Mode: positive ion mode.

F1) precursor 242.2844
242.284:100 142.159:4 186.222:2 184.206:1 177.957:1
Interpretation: Likely Tetrabutylammonium, CCCC[N+](CCCC)(CCCC)CCCC or a close isomer (C16H36N, [M]+). Class: Organonitrogen compounds. Observed at 12.9 min.
Peak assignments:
  242.284 C16H36N+ precursor
  186.222 C12H28N+ loss of C4H8
  184.206 C12H26N+ loss of C4H10
  142.159 C9H20N+ loss of C7H16
Structure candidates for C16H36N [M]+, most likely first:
  0.48 Tetrabutylammonium, CCCC[N+](CCCC)(CCCC)CCCC
  0.52 not listed

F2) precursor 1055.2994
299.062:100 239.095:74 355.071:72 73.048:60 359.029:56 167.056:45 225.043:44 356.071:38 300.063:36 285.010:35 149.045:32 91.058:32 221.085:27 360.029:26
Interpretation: Small ions: 149.045 C5H9O5+. Observed at 12.9 min.

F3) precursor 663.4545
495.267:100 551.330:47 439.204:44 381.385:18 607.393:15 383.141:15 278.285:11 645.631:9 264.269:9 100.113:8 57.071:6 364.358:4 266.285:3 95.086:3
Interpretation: Likely Tris(2,4-di-tert-butylphenyl)phosphate, CC(C)(C)c1ccc(OP(=O)(Oc2ccc(C(C)(C)C)cc2C(C)(C)C)Oc2ccc(C(C)(C)C)cc2C(C)(C)C)c(C(C)(C)C)c1 or a close isomer (C42H63O4P, [M+H]+). Class: Organic phosphoric acids and derivatives. Observed at 12.9 min.
Peak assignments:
  607.393 C38H56O4P+ loss of C4H8
  551.330 C34H48O4P+ loss of C8H16
  495.267 C30H40O4P+ loss of C12H24
  439.204 C26H32O4P+
  383.141 C22H24O4P+
  57.071 C4H9+
Structure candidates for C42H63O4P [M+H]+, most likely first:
  0.41 Tris(2,4-di-tert-butylphenyl)phosphate, CC(C)(C)c1ccc(OP(=O)(Oc2ccc(C(C)(C)C)cc2C(C)(C)C)Oc2ccc(C(C)(C)C)cc2C(C)(C)C)c(C(C)(C)C)c1
  0.03 tris(3,5-ditert-butylphenyl) phosphate, CC(C)(C)c1cc(OP(=O)(Oc2cc(C(C)(C)C)cc(C(C)(C)C)c2)Oc2cc(C(C)(C)C)cc(C(C)(C)C)c2)cc(C(C)(C)C)c1
  0.56 not listed

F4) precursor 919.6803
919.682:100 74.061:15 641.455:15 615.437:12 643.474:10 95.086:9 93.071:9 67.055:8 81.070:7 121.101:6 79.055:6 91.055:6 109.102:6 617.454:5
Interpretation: Ion formula C59H92NaO6+; adduct and structure open. Class: Glycerolipids. Another ion of the same compound would help confirm this. Observed at 13.0 min.
Peak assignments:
  919.682 C59H92NaO6+ precursor
  641.455 C41H62NaO4+
  617.454 C39H62NaO4+
  121.101 C9H13+
  109.102 C8H13+
  95.086 C7H11+
  93.071 C7H9+
  91.055 C7H7+
  81.070 C6H9+
  79.055 C6H7+
  67.055 C5H7+

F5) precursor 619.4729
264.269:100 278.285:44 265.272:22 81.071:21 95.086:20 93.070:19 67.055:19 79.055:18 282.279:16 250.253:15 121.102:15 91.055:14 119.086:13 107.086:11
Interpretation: Small ions: 121.102 C9H13+, 119.086 C9H11+, 107.086 C8H11+, 95.086 C7H11+, 93.070 C7H9+, 91.055 C7H7+, 81.071 C6H9+, 79.055 C6H7+, 67.055 C5H7+. Observed at 13.0 min.

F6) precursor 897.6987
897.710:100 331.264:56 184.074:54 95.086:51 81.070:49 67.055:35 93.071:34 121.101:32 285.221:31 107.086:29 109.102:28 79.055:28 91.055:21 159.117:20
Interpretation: Small ions: 159.117 C12H15+, 121.101 C9H13+, 109.102 C8H13+, 107.086 C8H11+, 95.086 C7H11+, 93.071 C7H9+, 91.055 C7H7+, 81.070 C6H9+, 79.055 C6H7+, 67.055 C5H7+. Commonly read as 91.055 (benzyl or tropylium), though other structures fit. Observed at 13.0 min.

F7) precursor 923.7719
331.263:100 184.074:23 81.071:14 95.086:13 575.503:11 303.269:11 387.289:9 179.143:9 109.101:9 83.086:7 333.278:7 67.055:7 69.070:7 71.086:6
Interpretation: Small ions: 109.101 C8H13+, 95.086 C7H11+, 83.086 C6H11+, 81.071 C6H9+, 71.086 C5H11+, 69.070 C5H9+, 67.055 C5H7+. Observed at 13.0 min.

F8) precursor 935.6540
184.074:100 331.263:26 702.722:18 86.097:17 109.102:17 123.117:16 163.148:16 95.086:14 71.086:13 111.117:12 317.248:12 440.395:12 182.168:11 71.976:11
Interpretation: Small ions: 163.148 C12H19+, 123.117 C9H15+, 111.117 C8H15+, 109.102 C8H13+, 95.086 C7H11+, 86.097 C5H12N+, 71.086 C5H11+. Observed at 13.0 min.

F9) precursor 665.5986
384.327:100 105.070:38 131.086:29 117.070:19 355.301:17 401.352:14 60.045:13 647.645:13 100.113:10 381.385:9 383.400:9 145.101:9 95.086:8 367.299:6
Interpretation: Ion formula probably C44H77N2O2+. Observed at 13.1 min.
Peak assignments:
  401.352 C26H45N2O+
  384.327 C26H42NO+
  383.400 C24H51N2O+
  381.385 C24H49N2O+
  355.301 C25H39O+
  145.101 C11H13+
  131.086 C10H11+
  117.070 C9H9+
  105.070 C8H9+
  100.113 C6H14N+
  95.086 C7H11+
  60.045 C2H6NO+
Structure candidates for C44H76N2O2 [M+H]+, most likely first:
  0.08 CCCCCCCCC=CCCCCCCCC(=O)NCc1cccc(CNC(=O)CCCCCCCC=CCCCCCCCC)c1
  0.05 CCCCCCCCC=CCCCCCCCC(=O)NCc1ccc(CNC(=O)CCCCCCCC=CCCCCCCCC)cc1
  0.87 not listed

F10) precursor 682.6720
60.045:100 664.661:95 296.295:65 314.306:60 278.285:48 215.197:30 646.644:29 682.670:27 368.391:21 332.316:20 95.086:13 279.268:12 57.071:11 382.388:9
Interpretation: A weak lead: Cer 43:0;O3, C43H87NO4, [M+H]+. Observed at 13.1 min.
Peak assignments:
  682.670 C43H88NO4+ precursor
  664.661 C43H86NO3+ loss of H2O
  368.391 C24H50NO+
  332.316 C19H42NO3+
  314.306 C19H40NO2+
  296.295 C19H38NO+
  278.285 C19H36N+
  95.086 C7H11+
  60.045 C2H6NO+
  57.071 C4H9+

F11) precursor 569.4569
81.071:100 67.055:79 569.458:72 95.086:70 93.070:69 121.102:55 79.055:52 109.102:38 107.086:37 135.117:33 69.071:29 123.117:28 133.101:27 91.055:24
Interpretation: Ion formula probably C37H61O4+. Observed at 13.1 min.
Peak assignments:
  569.458 C37H61O4+ precursor
  135.117 C10H15+
  133.101 C10H13+
  123.117 C9H15+
  121.102 C9H13+
  109.102 C8H13+
  107.086 C8H11+
  95.086 C7H11+
  93.070 C7H9+
  91.055 C7H7+
  81.071 C6H9+
  79.055 C6H7+
  69.071 C5H9+
  67.055 C5H7+

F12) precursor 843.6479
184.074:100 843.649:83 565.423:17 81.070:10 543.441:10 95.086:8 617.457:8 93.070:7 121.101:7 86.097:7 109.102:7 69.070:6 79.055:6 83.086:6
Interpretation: Small ions: 121.101 C9H13+, 109.102 C8H13+, 95.086 C7H11+, 93.070 C7H9+, 86.097 C5H12N+, 83.086 C6H11+, 81.070 C6H9+, 79.055 C6H7+, 69.070 C5H9+. Observed at 13.1 min.

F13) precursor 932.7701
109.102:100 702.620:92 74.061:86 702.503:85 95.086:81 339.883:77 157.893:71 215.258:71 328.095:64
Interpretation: Ion formula probably C60H102NO6+. Observed at 13.1 min.
Peak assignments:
  702.620 C48H80NO2+
  328.095 C18H16O6+•
  109.102 C8H13+
  95.086 C7H11+

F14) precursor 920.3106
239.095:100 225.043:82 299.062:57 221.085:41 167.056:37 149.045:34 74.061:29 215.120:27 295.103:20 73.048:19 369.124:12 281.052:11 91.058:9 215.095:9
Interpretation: Small ions: 149.045 C5H9O5+, 74.061 C3H8NO+. Observed at 13.2 min.

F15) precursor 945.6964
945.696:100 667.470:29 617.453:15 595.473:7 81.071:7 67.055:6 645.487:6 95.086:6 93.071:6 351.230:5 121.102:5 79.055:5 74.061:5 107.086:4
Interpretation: Ion formula probably C61H94NaO6+. Observed at 13.2 min.
Peak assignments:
  945.696 C61H94NaO6+ precursor
  667.470 C43H64NaO4+
  645.487 C41H66NaO4+
  351.230 C22H32NaO2+
  121.102 C9H13+
  107.086 C8H11+
  95.086 C7H11+
  93.071 C7H9+
  81.071 C6H9+
  79.055 C6H7+
  67.055 C5H7+

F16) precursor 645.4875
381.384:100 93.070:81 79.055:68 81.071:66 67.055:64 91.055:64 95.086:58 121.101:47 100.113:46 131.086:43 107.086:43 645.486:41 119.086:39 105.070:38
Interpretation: Small ions: 131.086 C10H11+, 121.101 C9H13+, 119.086 C9H11+, 107.086 C8H11+, 105.070 C8H9+, 100.113 C6H14N+, 95.086 C7H11+, 93.070 C7H9+, 91.055 C7H7+, 81.071 C6H9+, 79.055 C6H7+, 67.055 C5H7+. Commonly read as 91.055 (benzyl or tropylium), though other structures fit. Candidate ion formulas, none certain: C35H69N2O6S+, score 0.12. Observed at 13.2 min.

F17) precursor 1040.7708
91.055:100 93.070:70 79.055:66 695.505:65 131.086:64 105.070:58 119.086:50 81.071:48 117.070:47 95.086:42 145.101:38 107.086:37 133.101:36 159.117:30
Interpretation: Ion formula probably C69H102NO6+. Observed at 13.2 min.
Peak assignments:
  695.505 C47H67O4+
  159.117 C12H15+
  145.101 C11H13+
  133.101 C10H13+
  131.086 C10H11+
  119.086 C9H11+
  117.070 C9H9+
  107.086 C8H11+
  105.070 C8H9+
  95.086 C7H11+
  93.070 C7H9+
  91.055 C7H7+
  81.071 C6H9+
  79.055 C6H7+

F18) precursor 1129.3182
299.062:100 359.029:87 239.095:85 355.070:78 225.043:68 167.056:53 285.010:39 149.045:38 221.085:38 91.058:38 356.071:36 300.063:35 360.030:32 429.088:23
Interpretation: Small ions: 149.045 C5H9O5+. Observed at 13.3 min.

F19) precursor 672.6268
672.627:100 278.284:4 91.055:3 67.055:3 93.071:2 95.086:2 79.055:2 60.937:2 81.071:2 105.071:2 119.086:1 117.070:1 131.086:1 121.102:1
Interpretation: A weak lead: Cer 42:1;O2, C42H83NO3, [M+Na]+. Another ion of the same compound would help confirm this. Observed at 13.3 min.
Peak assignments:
  672.627 C42H83NNaO3+ precursor
  278.284 C19H36N+
  131.086 C10H11+
  121.102 C9H13+
  119.086 C9H11+
  117.070 C9H9+
  105.071 C8H9+
  95.086 C7H11+
  93.071 C7H9+
  91.055 C7H7+
  81.071 C6H9+
  79.055 C6H7+
  67.055 C5H7+

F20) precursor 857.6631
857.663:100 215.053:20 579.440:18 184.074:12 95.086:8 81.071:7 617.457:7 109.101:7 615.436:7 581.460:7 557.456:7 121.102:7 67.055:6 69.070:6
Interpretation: Small ions: 121.102 C9H13+, 109.101 C8H13+, 95.086 C7H11+, 81.071 C6H9+, 69.070 C5H9+, 67.055 C5H7+. Observed at 13.3 min.

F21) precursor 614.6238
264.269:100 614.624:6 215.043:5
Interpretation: Ion formula probably C42H80NO+. Observed at 13.3 min.
Peak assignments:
  614.624 C42H80NO+ precursor
  264.269 C18H34N+

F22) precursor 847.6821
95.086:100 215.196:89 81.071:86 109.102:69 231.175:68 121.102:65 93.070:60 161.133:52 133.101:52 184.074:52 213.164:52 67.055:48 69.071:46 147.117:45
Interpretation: Small ions: 161.133 C12H17+, 147.117 C11H15+, 133.101 C10H13+, 121.102 C9H13+, 109.102 C8H13+, 95.086 C7H11+, 93.070 C7H9+, 81.071 C6H9+, 69.071 C5H9+, 67.055 C5H7+. Observed at 13.4 min.

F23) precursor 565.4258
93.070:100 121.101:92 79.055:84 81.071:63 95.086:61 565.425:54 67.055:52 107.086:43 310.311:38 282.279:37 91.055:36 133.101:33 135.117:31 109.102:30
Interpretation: Ion formula probably C37H57O4+. Observed at 13.4 min.
Peak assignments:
  565.425 C37H57O4+ precursor
  135.117 C10H15+
  133.101 C10H13+
  121.101 C9H13+
  109.102 C8H13+
  107.086 C8H11+
  95.086 C7H11+
  93.070 C7H9+
  91.055 C7H7+
  81.071 C6H9+
  79.055 C6H7+
  67.055 C5H7+

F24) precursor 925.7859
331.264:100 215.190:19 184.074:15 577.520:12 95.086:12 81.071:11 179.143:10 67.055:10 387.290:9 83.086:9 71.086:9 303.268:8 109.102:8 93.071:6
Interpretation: Small ions: 109.102 C8H13+, 95.086 C7H11+, 93.071 C7H9+, 83.086 C6H11+, 81.071 C6H9+, 71.086 C5H11+, 67.055 C5H7+. Observed at 13.4 min.

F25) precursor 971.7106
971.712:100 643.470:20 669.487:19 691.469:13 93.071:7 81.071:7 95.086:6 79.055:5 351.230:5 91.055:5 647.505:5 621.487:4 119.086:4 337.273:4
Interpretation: Ion formula probably C63H96NaO6+. Observed at 13.4 min.
Peak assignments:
  971.712 C63H96NaO6+ precursor
  691.469 C45H64NaO4+
  643.470 C41H64NaO4+
  621.487 C39H66NaO4+
  351.230 C22H32NaO2+
  337.273 C19H38NaO3+
  119.086 C9H11+
  95.086 C7H11+
  93.071 C7H9+
  91.055 C7H7+
  81.071 C6H9+
  79.055 C6H7+

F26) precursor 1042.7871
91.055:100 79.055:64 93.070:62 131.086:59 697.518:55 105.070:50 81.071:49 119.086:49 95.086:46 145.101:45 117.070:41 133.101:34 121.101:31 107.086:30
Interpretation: C69H104NO6+; most likely C69H100O6 as [M+NH4]+. No structure assigned. Class: Glycerolipids. Observed at 13.4 min.
Peak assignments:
  145.101 C11H13+
  133.101 C10H13+
  131.086 C10H11+
  121.101 C9H13+
  119.086 C9H11+
  117.070 C9H9+
  107.086 C8H11+
  105.070 C8H9+
  95.086 C7H11+
  93.070 C7H9+
  91.055 C7H7+
  81.071 C6H9+
  79.055 C6H7+

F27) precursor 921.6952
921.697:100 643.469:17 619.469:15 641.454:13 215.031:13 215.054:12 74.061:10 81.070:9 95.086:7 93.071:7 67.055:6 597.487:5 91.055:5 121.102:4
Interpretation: Ion formula C59H94NaO6+; adduct and structure open. Observed at 13.4 min.
Peak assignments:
  921.697 C59H94NaO6+ precursor
  641.454 C41H62NaO4+
  597.487 C37H66NaO4+
  215.054 C7H12NaO6+
  121.102 C9H13+
  95.086 C7H11+
  93.071 C7H9+
  91.055 C7H7+
  81.070 C6H9+
  67.055 C5H7+

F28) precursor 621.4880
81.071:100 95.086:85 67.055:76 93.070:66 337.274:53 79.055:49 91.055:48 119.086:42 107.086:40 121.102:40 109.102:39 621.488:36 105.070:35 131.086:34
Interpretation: Ion formula probably C41H65O4+. Observed at 13.4 min.
Peak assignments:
  621.488 C41H65O4+ precursor
  337.274 C21H37O3+
  131.086 C10H11+
  121.102 C9H13+
  119.086 C9H11+
  109.102 C8H13+
  107.086 C8H11+
  105.070 C8H9+
  95.086 C7H11+
  93.070 C7H9+
  91.055 C7H7+
  81.071 C6H9+
  79.055 C6H7+
  67.055 C5H7+

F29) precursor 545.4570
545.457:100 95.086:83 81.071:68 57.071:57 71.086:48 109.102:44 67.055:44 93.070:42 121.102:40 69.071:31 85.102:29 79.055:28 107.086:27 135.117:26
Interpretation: Ion formula probably C35H61O4+. Observed at 13.4 min.
Peak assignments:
  545.457 C35H61O4+ precursor
  135.117 C10H15+
  121.102 C9H13+
  109.102 C8H13+
  107.086 C8H11+
  95.086 C7H11+
  93.070 C7H9+
  85.102 C6H13+
  81.071 C6H9+
  79.055 C6H7+
  71.086 C5H11+
  69.071 C5H9+
  67.055 C5H7+
  57.071 C4H9+

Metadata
Sample origin: Danio rerio
Instrument: Thermo Q Exactive HF-X Orbitrap
Method: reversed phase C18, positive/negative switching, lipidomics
Material: muscle
Genotype: wild type
Time: 4 weeks
Run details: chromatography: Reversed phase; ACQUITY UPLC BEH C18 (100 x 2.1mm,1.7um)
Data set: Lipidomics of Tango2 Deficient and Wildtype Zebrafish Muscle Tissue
